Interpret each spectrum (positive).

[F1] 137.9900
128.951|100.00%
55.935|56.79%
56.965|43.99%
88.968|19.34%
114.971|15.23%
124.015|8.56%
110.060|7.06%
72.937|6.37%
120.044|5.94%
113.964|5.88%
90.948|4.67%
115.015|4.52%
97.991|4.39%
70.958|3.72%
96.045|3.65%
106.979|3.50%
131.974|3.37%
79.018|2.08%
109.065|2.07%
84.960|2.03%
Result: Likely inorganic or metal-containing ion. RT 0.3 min.

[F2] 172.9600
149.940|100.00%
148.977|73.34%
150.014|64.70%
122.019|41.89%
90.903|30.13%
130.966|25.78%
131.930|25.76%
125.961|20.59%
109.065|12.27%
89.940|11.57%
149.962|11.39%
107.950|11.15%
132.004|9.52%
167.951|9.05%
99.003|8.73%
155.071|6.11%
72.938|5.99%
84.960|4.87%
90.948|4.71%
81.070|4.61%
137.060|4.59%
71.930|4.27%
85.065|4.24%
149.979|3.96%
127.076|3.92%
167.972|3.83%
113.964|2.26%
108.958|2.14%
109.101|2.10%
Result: Likely inorganic or metal-containing ion. RT 0.9 min.

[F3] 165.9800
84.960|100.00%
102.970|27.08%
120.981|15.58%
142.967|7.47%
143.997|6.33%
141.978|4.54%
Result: Likely inorganic or metal-containing ion. RT 0.9 min.

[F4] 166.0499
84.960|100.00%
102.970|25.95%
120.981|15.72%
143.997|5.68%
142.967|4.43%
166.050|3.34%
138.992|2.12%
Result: Likely calcium adduct ion: CaC2H12N3O3+. RT 1.7 min.

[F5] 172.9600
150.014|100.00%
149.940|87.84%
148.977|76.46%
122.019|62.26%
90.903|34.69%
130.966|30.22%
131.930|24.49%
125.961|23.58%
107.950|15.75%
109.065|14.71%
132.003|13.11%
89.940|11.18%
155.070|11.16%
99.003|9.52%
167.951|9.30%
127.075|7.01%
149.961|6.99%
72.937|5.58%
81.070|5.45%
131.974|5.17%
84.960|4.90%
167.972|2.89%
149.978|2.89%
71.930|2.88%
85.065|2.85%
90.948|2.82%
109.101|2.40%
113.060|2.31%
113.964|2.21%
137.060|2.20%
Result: Likely inorganic or metal-containing ion. RT 1.9 min.

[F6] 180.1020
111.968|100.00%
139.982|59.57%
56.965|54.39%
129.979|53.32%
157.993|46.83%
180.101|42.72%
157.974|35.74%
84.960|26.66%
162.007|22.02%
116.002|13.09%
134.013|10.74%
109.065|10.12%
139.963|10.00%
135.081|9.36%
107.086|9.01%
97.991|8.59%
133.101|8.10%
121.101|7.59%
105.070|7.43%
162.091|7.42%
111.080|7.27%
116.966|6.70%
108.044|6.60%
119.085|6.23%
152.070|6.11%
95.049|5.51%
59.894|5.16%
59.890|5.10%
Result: Tentative composition C10H14NO2+. This ion alone may not settle the call. Much of the strong signal is not assigned to this ion. RT 2.1 min.

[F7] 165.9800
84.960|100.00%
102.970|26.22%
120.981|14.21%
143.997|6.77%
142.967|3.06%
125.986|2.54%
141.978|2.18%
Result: Likely inorganic or metal-containing ion. RT 2.2 min.

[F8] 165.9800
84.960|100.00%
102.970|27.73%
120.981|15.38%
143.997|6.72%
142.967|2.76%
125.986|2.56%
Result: Likely inorganic or metal-containing ion. RT 2.8 min.

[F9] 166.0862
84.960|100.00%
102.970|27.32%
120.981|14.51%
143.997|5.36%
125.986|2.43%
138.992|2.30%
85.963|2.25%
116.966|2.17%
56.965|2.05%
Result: The ion is C9H12NO2+. Much of the strong signal is not assigned to this ion. RT 3.0 min.

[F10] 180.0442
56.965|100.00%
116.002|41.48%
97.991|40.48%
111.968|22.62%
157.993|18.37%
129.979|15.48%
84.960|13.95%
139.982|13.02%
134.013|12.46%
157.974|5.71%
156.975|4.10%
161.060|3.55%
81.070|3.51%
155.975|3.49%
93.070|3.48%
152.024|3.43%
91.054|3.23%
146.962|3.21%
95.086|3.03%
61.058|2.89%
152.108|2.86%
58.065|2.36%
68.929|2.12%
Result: Likely calcium adduct ion: CaC6H10N3O+. RT 3.0 min.

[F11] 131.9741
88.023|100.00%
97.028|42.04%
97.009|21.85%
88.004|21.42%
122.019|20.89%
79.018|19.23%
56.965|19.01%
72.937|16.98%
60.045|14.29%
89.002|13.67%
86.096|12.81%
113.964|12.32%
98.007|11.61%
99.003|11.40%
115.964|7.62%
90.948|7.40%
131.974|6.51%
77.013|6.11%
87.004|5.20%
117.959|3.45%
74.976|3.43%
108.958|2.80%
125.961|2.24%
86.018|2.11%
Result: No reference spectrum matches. No confident formula. Mass differences fit H2O to 113.964. RT 3.2 min.

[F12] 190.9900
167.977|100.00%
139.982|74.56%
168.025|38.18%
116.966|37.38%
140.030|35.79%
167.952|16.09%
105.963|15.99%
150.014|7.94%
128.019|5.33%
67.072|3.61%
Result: Likely inorganic or metal-containing ion. RT 4.2 min.

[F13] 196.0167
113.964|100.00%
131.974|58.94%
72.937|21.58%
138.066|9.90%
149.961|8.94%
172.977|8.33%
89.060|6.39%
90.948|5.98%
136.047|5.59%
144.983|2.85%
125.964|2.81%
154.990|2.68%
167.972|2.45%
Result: Likely inorganic or metal-containing ion. RT 4.5 min.

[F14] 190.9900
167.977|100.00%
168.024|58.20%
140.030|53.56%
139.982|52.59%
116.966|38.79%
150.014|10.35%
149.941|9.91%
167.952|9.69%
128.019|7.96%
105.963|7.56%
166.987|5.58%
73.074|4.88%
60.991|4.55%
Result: Likely inorganic or metal-containing ion. RT 4.8 min.

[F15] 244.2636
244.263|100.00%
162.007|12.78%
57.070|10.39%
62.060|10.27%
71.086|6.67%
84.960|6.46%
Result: Ion C15H34NO+, likely [M+H]+ of C15H33NO; structure open. RT 5.2 min.
Assigned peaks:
  57.070 C4H9+
  62.060 C2H8NO+
  71.086 C5H11+
  244.263 precursor
Ranked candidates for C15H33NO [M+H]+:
  laurixamine, CCCCCCCCCCCCOCCCN 33%
  2-(11-methyldodecoxy)ethanamine, CC(C)CCCCCCCCCCOCCN 4%
  2-(tridecan-2-ylamino)ethanol, CCCCCCCCCCCC(C)NCCO 4%
  not listed 59%

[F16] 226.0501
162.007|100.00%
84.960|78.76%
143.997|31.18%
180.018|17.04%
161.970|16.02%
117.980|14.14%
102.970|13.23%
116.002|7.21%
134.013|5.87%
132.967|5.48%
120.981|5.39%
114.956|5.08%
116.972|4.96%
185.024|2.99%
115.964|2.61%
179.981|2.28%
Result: Likely calcium adduct ion: CaC7H12N3O3+. RT 5.3 min.

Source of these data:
Acquired on: Q Exactive
This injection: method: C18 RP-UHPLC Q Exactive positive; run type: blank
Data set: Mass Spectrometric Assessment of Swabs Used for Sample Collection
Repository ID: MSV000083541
